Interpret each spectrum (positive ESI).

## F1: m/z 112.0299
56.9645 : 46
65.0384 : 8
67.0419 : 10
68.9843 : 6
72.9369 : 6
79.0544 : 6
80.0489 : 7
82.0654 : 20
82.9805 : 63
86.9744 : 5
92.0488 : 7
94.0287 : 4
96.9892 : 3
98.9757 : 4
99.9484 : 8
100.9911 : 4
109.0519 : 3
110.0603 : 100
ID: No confident match or formula. Retention time: 1.7 min.

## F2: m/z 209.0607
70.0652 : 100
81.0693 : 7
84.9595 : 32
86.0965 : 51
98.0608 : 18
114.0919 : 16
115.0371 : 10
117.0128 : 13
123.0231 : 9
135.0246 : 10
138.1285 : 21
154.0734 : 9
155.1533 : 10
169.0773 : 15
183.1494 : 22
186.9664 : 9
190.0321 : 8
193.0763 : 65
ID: Fragments with one fitting formula: 114.0919 C6H12NO+, 98.0608 C5H8NO+, 86.0965 C5H12N+, 81.0693 C6H9+, 70.0652 C4H8N+. Retention time: 1.7 min.

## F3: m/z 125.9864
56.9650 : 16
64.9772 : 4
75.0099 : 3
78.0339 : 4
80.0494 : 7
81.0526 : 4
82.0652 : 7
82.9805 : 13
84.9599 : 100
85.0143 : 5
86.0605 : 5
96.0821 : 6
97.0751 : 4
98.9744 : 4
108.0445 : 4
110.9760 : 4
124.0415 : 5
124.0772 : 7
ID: Mass differences fit HNCO to 82.9805. Retention time: 1.7 min.

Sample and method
MS platform: maXis
Preparation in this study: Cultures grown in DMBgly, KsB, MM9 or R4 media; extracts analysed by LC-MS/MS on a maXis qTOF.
Run details: medium: KsB; run type: medium control
Dataset: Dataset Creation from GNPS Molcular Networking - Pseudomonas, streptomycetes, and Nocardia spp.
